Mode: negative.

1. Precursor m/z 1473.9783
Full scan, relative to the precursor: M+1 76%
(110.0720, 88),
(142.0175, 78),
(152.9956, 706) C3H6O5P-,
(170.8907, 79),
(171.1528, 103),
(255.2318, 140),
(277.2181, 490) C18H29O2-,
(279.2341, 999) C18H31O2-,
(280.2348, 161),
(281.2493, 439) C18H33O2-,
(305.2461, 120),
(307.2626, 90),
(318.1011, 85),
(318.7109, 92),
(320.3547, 100),
(326.9308, 80),
(415.2222, 161),
(433.2359, 100),
(598.1334, 84),
(702.0490, 171),
(1076.0983, 92),
(1352.5055, 100)
Best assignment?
Tentative composition C83H143O17P2-. Estimated probability 0.77. Elutes at 14.3 min.

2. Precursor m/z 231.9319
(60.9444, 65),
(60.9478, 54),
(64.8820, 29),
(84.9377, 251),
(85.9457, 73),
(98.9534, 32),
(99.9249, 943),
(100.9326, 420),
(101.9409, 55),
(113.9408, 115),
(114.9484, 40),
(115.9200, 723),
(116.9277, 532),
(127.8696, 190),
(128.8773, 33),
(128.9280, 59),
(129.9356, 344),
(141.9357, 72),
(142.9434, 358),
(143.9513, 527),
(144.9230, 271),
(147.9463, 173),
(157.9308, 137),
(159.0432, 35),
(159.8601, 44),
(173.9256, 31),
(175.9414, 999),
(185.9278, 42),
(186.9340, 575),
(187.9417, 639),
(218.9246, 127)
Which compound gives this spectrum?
Likely inorganic or metal-containing ion. Estimated probability 0.80. Elutes at 14.4 min.

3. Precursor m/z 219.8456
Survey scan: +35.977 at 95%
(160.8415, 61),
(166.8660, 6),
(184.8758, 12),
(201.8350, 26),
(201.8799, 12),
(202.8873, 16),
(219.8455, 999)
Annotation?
Likely inorganic or metal-containing ion. Estimated probability 0.80. Elutes at 14.4 min.

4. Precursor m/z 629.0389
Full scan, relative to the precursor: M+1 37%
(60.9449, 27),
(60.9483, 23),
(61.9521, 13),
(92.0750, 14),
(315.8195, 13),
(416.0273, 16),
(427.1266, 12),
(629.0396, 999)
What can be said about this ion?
Likely inorganic or metal-containing ion. Estimated probability 0.65. Elutes at 14.4 min.

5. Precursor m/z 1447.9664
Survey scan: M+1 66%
(100.0542, 58),
(128.8288, 65),
(149.8906, 65),
(152.9955, 803) C3H6O5P-,
(218.1143, 111),
(218.1403, 274),
(261.8129, 64),
(277.2175, 584) C18H29O2-,
(279.2336, 999) C18H31O2-,
(281.2484, 504),
(314.2485, 62),
(413.2082, 137),
(415.2256, 190) C21H36O6P-,
(431.2178, 87),
(433.2229, 73),
(695.4704, 88),
(1441.1335, 79)
Annotation?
Likely formula C81H142O17P2 ([M-H]-, ion C81H141O17P2-). Class: Glycerophospholipids. Estimated probability 0.79. Elutes at 14.4 min.

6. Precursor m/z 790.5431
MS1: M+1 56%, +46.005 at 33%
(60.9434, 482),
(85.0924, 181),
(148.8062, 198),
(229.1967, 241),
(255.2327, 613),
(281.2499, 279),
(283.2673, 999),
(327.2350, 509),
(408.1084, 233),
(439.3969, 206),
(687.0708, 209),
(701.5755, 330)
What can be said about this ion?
Tentative composition C45H77NO8P-. This scan alone may not settle the call. Elutes at 14.5 min.

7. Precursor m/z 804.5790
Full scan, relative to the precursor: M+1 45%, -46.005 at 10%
(60.9469, 247),
(108.9190, 100),
(203.9150, 89),
(204.9067, 90),
(255.2333, 704) C16H31O2-,
(281.2489, 999) C18H33O2-,
(702.9222, 130),
(703.0507, 145)
Annotation?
Tentative composition C43H83NO10P-. Class: Glycerophospholipids. This scan alone may not settle the call. Estimated probability 0.90. Elutes at 14.5 min.

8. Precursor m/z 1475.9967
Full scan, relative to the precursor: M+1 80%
(152.9954, 703),
(277.2169, 365),
(279.2338, 999) C18H31O2-,
(280.2346, 128),
(281.2495, 473) C18H33O2-,
(282.2523, 86),
(284.8251, 75),
(305.2480, 96),
(307.2631, 158),
(320.9256, 69),
(338.7134, 99),
(415.2271, 213) C21H36O6P-,
(417.2397, 85),
(433.2333, 136),
(471.3869, 73) C31H51O3-,
(709.1188, 213),
(963.3743, 76)
Annotation?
Tentative composition C83H145O17P2-. Estimated probability 0.76. Elutes at 14.5 min.

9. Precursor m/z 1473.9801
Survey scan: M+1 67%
(152.9951, 758),
(165.9490, 86),
(255.2320, 181),
(277.2161, 331),
(279.2331, 999) C18H31O2-,
(281.2491, 556) C18H33O2-,
(282.2513, 94),
(305.2496, 106) C20H33O2-,
(362.1342, 85),
(415.2245, 97),
(416.0623, 114),
(478.4316, 89),
(702.0105, 177)
Best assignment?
Likely formula C83H144O17P2 ([M-H]-, ion C83H143O17P2-). Estimated probability 0.71. Elutes at 14.5 min.

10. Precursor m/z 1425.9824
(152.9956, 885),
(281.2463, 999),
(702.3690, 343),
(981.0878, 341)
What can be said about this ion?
Tentative composition C79H143O17P2-. Elutes at 14.5 min.

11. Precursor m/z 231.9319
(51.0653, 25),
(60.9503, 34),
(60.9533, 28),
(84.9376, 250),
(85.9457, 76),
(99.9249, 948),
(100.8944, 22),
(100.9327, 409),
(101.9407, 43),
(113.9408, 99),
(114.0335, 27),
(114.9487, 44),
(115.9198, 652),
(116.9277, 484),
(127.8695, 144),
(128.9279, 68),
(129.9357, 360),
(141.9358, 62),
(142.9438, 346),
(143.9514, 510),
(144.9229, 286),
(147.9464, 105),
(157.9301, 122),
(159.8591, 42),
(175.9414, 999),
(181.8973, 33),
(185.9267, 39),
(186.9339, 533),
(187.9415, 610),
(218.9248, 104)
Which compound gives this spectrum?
Likely inorganic or metal-containing ion. Estimated probability 0.80. Elutes at 14.5 min.

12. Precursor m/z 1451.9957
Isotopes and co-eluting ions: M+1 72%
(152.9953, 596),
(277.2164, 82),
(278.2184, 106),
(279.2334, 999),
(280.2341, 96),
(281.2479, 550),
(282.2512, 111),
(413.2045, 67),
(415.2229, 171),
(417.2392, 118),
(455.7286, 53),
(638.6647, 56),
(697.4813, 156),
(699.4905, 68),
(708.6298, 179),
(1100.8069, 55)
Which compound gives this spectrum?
Tentative composition C81H145O17P2-. Elutes at 14.6 min.

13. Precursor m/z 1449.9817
(137.1621, 70),
(152.9954, 618),
(223.8567, 70),
(269.3020, 68),
(277.2175, 469) C18H29O2-,
(279.2336, 999) C18H31O2-,
(280.2365, 75),
(281.2497, 572) C18H33O2-,
(339.8006, 80),
(401.7600, 69),
(413.2088, 81),
(415.2240, 280),
(697.4931, 131),
(702.3024, 110),
(708.8040, 76)
What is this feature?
Likely formula C81H144O17P2 ([M-H]-, ion C81H143O17P2-). Class: Glycerophospholipids. Estimated probability 0.76. Elutes at 14.6 min.

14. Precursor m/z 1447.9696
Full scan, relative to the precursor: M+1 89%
(99.8579, 177),
(115.9127, 171),
(152.9951, 682),
(277.2151, 719) C16H30NaO2-,
(279.2333, 999) C18H31O2-,
(281.2460, 570),
(413.2108, 236),
(415.2254, 260),
(466.5267, 262)
Which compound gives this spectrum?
A weak lead: CL 70:5, C79H144O17P2, [M+Na-2H]-. This ion alone may not settle the call. Estimated probability 0.52. Elutes at 14.6 min.

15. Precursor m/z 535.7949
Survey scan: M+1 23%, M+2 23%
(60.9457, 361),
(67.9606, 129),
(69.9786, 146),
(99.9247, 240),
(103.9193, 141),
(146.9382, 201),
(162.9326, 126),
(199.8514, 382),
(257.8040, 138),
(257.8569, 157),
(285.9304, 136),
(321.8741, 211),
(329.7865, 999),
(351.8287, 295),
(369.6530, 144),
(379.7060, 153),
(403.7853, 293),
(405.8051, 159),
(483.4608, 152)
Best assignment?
Likely inorganic or metal-containing ion. Estimated probability 0.80. Elutes at 14.7 min.

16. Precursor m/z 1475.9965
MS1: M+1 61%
(127.1703, 131),
(152.9954, 844),
(169.9180, 137),
(193.0314, 131),
(215.8250, 143),
(255.2323, 178),
(277.2173, 436) C18H29O2-,
(279.2332, 999) C18H31O2-,
(280.2351, 149),
(281.2490, 624) C18H33O2-,
(305.2481, 181),
(415.2269, 210) C21H36O6P-,
(543.7339, 159),
(708.9495, 294)
Annotation?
Tentative composition C83H145O17P2-. Estimated probability 0.76. Elutes at 14.7 min.

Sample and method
Organism: Danio rerio
MS platform: Thermo Q Exactive HF-X Orbitrap
Material: muscle
Genotype: wild type
Method: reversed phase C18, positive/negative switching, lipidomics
Time: 4 weeks
Sample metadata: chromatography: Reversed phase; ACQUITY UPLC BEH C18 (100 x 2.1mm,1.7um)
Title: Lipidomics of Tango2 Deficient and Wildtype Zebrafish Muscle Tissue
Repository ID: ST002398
